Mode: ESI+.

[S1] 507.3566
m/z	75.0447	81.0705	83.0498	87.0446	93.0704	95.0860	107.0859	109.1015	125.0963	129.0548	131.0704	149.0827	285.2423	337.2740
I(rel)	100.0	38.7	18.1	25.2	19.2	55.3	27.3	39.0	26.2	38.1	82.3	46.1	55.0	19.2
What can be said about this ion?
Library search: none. Ranked ion formulas (unconfirmed): C32H47N2O3+ (94% of fragment height). Small ions: 131.0704 C6H11O3+, 129.0548 C6H9O3+, 125.0963 C8H13O+, 109.1015 C8H13+, 107.0859 C8H11+, 95.0860 C7H11+, 93.0704 C7H9+, 87.0446 C4H7O2+, 83.0498 C5H7O+, 81.0705 C6H9+, 75.0447 C3H7O2+. Retention 5.1 min.

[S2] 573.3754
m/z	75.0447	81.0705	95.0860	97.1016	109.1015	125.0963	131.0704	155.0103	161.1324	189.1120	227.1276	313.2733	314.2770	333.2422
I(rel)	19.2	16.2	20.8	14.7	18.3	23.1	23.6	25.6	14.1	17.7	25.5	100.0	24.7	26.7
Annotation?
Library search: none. Ranked ion formulas (unconfirmed): C32H54NaO7+ (94% of fragment height). Small ions: 161.1324 C12H17+, 131.0704 C6H11O3+, 125.0963 C8H13O+, 109.1015 C8H13+, 97.1016 C7H13+, 95.0860 C7H11+, 81.0705 C6H9+, 75.0447 C3H7O2+. Retention 5.2 min.

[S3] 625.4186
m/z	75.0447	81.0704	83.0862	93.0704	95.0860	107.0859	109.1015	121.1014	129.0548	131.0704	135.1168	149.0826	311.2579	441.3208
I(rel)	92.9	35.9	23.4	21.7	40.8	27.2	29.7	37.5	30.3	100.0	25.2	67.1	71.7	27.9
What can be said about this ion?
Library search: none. Ranked ion formulas (unconfirmed): C32H57N4O8+ (96% of fragment height). Small ions: 135.1168 C10H15+, 129.0548 C6H9O3+, 121.1014 C9H13+, 109.1015 C8H13+, 107.0859 C8H11+, 95.0860 C7H11+, 93.0704 C7H9+, 83.0862 C6H11+, 81.0704 C6H9+, 75.0447 C3H7O2+. Retention 5.2 min.

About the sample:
Source: Homo sapiens
Instrument: Q Exactive
Preparation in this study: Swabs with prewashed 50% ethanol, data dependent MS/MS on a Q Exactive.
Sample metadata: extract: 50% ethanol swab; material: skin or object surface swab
Dataset: MS Group 4 Person 4.1 through 4.4
